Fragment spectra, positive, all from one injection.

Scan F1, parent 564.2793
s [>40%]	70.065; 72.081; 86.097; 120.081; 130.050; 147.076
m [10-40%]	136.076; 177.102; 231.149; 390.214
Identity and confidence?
Low-mass fragments fit 86.097 C5H12N+, 72.081 C4H10N+, 70.065 C4H8N+. Often a marker: 86.097 (leucine or isoleucine immonium), 70.065 (proline immonium); isomers are possible. Observed at 112 s.

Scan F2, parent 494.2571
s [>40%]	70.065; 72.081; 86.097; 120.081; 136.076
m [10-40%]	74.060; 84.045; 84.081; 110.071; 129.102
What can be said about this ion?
Low-mass fragments fit 86.097 C5H12N+, 72.081 C4H10N+, 70.065 C4H8N+. Often a marker: 86.097 (leucine or isoleucine immonium), 70.065 (proline immonium); isomers are possible. Observed at 113 s.

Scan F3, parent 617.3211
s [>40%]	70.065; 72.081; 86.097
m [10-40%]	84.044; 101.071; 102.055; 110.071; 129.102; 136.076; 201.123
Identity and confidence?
Low-mass fragments fit 86.097 C5H12N+, 72.081 C4H10N+, 70.065 C4H8N+. Often a marker: 86.097 (leucine or isoleucine immonium), 70.065 (proline immonium); isomers are possible. Observed at 110 s.

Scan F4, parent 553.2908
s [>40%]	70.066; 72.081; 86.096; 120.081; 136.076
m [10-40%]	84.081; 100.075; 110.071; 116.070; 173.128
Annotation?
Low-mass fragments fit 86.096 C5H12N+, 72.081 C4H10N+, 70.066 C4H8N+. Often a marker: 86.096 (leucine or isoleucine immonium), 70.066 (proline immonium); isomers are possible. Observed at 111 s.

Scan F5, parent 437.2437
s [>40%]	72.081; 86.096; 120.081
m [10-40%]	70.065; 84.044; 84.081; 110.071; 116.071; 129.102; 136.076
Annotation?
Low-mass fragments fit 86.096 C5H12N+, 72.081 C4H10N+, 70.065 C4H8N+. Often a marker: 86.096 (leucine or isoleucine immonium), 70.065 (proline immonium); isomers are possible. Ranked ion formulas (unconfirmed): C26H33N2O4+ (score 0.44, explains 91%). Observed at 115 s.

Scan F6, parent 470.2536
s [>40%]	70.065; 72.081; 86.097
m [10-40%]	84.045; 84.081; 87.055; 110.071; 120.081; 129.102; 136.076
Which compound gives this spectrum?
Low-mass fragments fit 86.097 C5H12N+, 72.081 C4H10N+, 70.065 C4H8N+. Often a marker: 86.097 (leucine or isoleucine immonium), 70.065 (proline immonium); isomers are possible. Observed at 115 s.

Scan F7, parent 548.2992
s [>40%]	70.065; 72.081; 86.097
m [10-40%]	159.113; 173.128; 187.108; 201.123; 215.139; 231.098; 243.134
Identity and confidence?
Low-mass fragments fit 86.097 C5H12N+, 72.081 C4H10N+, 70.065 C4H8N+. Often a marker: 86.097 (leucine or isoleucine immonium), 70.065 (proline immonium); isomers are possible. Observed at 111 s.

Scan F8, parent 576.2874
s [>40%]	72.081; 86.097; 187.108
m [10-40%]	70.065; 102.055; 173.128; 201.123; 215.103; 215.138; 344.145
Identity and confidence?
C24H42N5O11+; most likely C24H41N5O11 as [M+H]+. No structure assigned. This scan alone may not settle the call. Observed at 116 s.

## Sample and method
Sample origin: Mus musculus
Instrument: Q Exactive
Strain: C57BL/6N
Method: C18 UHPLC, Q Exactive, positive mode
Material: feces
Data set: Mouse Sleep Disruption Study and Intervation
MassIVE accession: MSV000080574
